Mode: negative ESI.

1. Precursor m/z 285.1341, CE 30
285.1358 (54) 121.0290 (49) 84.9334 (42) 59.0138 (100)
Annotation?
Ion formula probably C14H21O6-. Estimated probability 0.72. The spectrum may be mixed. Eluted at 556 s.
Assigned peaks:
  285.1358 = C14H21O6- (precursor)
  121.0290 = C7H5O2-
  59.0138 = C2H3O2-

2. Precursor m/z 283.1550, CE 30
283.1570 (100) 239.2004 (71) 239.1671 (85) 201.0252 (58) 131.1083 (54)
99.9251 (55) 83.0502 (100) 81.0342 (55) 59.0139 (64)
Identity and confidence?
Ion formula probably C15H23O5-. Estimated probability 0.54. The spectrum may be mixed. Eluted at 556 s.
Assigned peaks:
  283.1570 = C15H23O5- (precursor)
  131.1083 = C7H15O2-
  83.0502 = C5H7O-
  81.0342 = C5H5O-
  59.0139 = C2H3O2-

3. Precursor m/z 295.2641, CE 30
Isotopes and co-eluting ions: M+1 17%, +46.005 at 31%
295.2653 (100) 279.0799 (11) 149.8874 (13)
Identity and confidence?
Ion formula probably C19H35O2-. This scan alone may not settle the call. Eluted at 556 s.

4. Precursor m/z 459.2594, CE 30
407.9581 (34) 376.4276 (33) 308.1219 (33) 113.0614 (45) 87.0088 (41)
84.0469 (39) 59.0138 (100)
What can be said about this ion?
Ion formula probably C23H39O9-. This scan alone may not settle the call. Estimated probability 0.83. The spectrum may be mixed. Eluted at 557 s.
Assigned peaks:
  113.0614 = C6H9O2-
  87.0088 = C3H3O3-
  59.0138 = C2H3O2-

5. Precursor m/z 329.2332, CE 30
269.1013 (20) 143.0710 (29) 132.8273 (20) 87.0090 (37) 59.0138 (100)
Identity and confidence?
Ion formula probably C18H33O5-. Estimated probability 0.69. The spectrum may be mixed. Eluted at 557 s.
Assigned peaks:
  143.0710 = C7H11O3-
  87.0090 = C3H3O3-
  59.0138 = C2H3O2-

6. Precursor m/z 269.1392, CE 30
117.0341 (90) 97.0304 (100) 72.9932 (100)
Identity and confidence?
Ion formula probably C14H21O5-. Estimated probability 0.86. The spectrum may be mixed. Eluted at 557 s.
Assigned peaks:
  117.0341 = C8H5O-
  97.0304 = C5H5O2-
  72.9932 = C2HO3-

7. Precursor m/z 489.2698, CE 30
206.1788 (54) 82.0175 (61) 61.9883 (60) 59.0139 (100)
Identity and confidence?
Ion formula probably C24H41O10-. This scan alone may not settle the call. Much of the strong signal is not assigned to this ion. The spectrum may be mixed. Eluted at 557 s.

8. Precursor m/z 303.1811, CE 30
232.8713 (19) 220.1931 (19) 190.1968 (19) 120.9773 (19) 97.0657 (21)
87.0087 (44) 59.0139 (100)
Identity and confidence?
Ion formula probably C15H27O6-. Estimated probability 0.71. The spectrum may be mixed. Eluted at 557 s.
Assigned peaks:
  120.9773 = C2HO6-
  97.0657 = C6H9O-
  87.0087 = C3H3O3-
  59.0139 = C2H3O2-

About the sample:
Source: Caenorhabditis elegans
Instrument: Thermo Orbitrap ID-X Tribrid
Study design: Lipidomics of C. elegans comparing wild type, osm-8 null mutants and osm-8; ptr-23 double mutants grown under isotonic conditions. The study asks how skin-expressed osm-8 and ptr-23 alter lysosomal lipids such as BMP.
Run details: medium: NGM plates with OP50, 51 mM NaCl; method: negative mode lipidomics, C18; material: whole worms (day 1 adults); time: day 1 adult; genotype: osm-8(dr170) mutant
Study: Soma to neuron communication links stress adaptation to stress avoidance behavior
